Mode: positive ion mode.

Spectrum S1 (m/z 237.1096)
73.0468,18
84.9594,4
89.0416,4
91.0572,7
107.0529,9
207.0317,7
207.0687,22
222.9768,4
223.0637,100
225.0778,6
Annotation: Reads as siloxane background ion. The spectrum may be mixed. Retention 11.5 min. CE 32.

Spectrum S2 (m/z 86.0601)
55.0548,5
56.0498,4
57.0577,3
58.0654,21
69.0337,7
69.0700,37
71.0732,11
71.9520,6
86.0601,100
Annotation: C4H8NO+; most likely C4H7NO as [M+H]+. No structure assigned. The spectrum may be mixed. Retention 11.4 min. CE 32.

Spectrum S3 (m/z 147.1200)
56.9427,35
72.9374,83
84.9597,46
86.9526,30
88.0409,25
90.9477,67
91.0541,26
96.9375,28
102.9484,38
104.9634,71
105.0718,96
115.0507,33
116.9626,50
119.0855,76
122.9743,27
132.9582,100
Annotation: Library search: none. No formula scored well. The spectrum may be mixed. Retention 11.4 min. CE 32.

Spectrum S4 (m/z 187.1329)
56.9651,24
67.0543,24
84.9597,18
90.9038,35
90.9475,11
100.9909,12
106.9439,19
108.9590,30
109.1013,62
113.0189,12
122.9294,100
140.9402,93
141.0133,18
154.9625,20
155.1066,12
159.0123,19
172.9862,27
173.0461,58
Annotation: Ion formula probably C10H19O3+. Another ion of the same compound would help confirm this. Much of the strong signal is not assigned to this ion. The spectrum may be mixed. Retention 11.4 min. CE 32.

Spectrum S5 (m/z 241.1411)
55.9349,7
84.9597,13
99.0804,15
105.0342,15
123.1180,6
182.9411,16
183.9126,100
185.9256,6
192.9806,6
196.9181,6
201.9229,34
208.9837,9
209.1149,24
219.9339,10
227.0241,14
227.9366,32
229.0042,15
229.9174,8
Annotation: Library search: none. No formula scored well. Small ions: 99.0804 C6H11O+. The spectrum may be mixed. Retention 11.5 min. CE 32.

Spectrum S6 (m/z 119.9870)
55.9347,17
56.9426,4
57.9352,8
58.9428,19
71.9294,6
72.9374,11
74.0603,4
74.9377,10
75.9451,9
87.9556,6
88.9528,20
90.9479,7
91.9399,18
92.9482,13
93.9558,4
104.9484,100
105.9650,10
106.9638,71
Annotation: Reads as inorganic or metal-containing ion. The spectrum may be mixed. Retention 11.5 min. CE 32.

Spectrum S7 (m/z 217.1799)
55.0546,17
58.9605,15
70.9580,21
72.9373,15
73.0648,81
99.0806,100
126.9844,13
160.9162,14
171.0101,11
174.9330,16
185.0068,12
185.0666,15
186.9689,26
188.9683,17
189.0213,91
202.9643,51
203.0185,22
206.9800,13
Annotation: C12H25O3+; most likely C12H24O3 as [M+H]+. No structure assigned. The spectrum may be mixed. Retention 11.4 min. CE 32.

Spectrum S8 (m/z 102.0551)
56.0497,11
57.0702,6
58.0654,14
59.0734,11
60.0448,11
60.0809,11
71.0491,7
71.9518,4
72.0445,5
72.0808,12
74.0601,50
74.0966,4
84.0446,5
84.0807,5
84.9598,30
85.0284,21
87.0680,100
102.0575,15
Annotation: C4H8NO2+; most likely C4H7NO2 as [M+H]+. No structure assigned. The spectrum may be mixed. Retention 11.5 min. CE 32.

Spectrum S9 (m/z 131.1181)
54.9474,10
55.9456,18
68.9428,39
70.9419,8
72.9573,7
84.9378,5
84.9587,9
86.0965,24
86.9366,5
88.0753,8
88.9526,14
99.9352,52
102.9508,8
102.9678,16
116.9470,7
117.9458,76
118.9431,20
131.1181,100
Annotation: Reads as inorganic or metal-containing ion. The spectrum may be mixed. Retention 11.5 min. CE 32.

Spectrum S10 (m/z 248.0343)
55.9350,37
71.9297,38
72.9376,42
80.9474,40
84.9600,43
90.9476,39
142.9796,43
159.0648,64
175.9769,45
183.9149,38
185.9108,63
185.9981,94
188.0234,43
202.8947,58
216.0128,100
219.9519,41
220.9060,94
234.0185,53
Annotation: Reads as inorganic or metal-containing ion. Retention 11.4 min. CE 32.

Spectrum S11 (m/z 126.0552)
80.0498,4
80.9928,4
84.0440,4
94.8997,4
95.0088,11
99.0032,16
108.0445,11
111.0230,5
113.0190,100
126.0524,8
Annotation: Ion formula probably C6H8NO2+. Much of the strong signal is not assigned to this ion. The spectrum may be mixed. Retention 11.4 min. CE 32.

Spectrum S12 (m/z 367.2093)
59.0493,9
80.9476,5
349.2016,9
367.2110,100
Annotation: Ion formula probably C18H32NaO6+. Another ion of the same compound would help confirm this. Retention 11.5 min. CE 32.

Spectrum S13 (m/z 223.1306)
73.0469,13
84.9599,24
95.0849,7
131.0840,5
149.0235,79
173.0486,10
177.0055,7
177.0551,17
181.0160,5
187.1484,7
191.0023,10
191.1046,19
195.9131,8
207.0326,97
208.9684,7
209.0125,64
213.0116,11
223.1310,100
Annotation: Reads as siloxane background ion. The spectrum may be mixed. Retention 11.4 min. CE 32.

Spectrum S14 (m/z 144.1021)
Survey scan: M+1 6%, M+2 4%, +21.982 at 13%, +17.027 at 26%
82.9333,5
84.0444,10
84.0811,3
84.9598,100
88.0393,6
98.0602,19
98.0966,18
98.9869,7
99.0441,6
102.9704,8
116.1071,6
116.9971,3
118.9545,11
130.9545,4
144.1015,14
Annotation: Ion formula C7H14NO2+; adduct and structure open. Much of the strong signal is not assigned to this ion. Retention 11.5 min. CE 32.

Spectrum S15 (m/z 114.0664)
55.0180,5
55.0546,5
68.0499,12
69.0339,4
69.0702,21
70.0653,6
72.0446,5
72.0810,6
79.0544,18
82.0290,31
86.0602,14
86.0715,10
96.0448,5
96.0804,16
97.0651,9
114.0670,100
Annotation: Ion formula C4H8N3O+; adduct and structure open. The spectrum may be mixed. Retention 11.5 min. CE 32.

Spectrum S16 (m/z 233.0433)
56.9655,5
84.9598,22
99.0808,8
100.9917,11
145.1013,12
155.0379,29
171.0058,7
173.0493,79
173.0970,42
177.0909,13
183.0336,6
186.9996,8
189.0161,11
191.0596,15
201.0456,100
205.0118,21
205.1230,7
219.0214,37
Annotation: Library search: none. No formula scored well. The spectrum may be mixed. Retention 11.5 min. CE 32.

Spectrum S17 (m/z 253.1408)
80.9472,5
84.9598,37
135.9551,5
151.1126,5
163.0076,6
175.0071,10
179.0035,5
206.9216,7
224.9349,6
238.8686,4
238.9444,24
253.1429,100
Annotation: Reads as inorganic or metal-containing ion. The spectrum may be mixed. Retention 11.4 min. CE 32.

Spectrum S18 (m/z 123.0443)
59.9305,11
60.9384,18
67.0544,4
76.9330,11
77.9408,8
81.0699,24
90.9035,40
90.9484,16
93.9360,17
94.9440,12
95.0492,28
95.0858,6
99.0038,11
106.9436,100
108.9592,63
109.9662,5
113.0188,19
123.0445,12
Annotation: Ion formula probably C7H7O2+. The call may need more than this one scan. Much of the strong signal is not assigned to this ion. The spectrum may be mixed. Retention 11.4 min. CE 32.

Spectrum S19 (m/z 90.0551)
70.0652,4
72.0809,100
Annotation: Ion formula probably C3H8NO2+. Much of the strong signal is not assigned to this ion. The spectrum may be mixed. Retention 11.5 min. CE 32.

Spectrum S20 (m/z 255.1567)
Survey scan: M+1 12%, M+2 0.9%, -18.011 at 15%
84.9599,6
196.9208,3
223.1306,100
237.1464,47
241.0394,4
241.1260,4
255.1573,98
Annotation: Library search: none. Formula candidates: C12H24NaO4+ (score 0.18, explains 57%). Mass differences fit H2O to 237.1464, CH4O to 223.1306. Retention 11.5 min. CE 32.

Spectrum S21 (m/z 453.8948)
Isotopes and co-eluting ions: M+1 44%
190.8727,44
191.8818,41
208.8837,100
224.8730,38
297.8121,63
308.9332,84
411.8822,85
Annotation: Reads as inorganic or metal-containing ion. Retention 11.5 min. CE 32.

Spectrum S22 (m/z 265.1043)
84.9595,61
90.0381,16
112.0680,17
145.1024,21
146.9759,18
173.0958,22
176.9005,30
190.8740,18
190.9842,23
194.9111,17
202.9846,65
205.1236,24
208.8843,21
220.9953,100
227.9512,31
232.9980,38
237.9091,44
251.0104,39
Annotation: Ion formula probably C12H18NaO5+. A better scan would help confirm this. Much of the strong signal is not assigned to this ion. The spectrum may be mixed. Retention 11.4 min. CE 32.

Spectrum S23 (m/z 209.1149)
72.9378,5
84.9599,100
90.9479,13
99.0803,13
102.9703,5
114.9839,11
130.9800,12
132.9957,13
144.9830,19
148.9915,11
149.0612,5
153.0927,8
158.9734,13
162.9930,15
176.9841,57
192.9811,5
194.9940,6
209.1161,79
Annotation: Ion formula C10H18NaO3+; adduct and structure open. Another ion of the same compound would help confirm this. Much of the strong signal is not assigned to this ion. The spectrum may be mixed. Retention 11.5 min. CE 32.

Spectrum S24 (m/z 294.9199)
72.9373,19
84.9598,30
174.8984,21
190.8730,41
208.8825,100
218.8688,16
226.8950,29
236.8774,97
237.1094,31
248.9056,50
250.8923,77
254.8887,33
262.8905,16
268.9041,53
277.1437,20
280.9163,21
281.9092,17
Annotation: Reads as inorganic or metal-containing ion. The spectrum may be mixed. Retention 11.5 min. CE 32.

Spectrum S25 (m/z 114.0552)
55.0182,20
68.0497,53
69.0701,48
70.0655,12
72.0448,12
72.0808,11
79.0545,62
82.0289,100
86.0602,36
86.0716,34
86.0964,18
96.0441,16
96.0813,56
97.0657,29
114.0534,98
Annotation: C5H8NO2+; most likely C5H7NO2 as [M+H]+. No structure assigned. The spectrum may be mixed. Retention 11.4 min. CE 32.

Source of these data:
Sample origin: Homo sapiens
Mass spectrometer: Thermo Q Exactive HF-X Orbitrap
Material: NIST SRM 1950 blood plasma
Run type: standard
Sample: chromatography: Reversed phase; Acquity UPLC HSS T3 C18 (100 x 2.1mm, 1.8um)
Study: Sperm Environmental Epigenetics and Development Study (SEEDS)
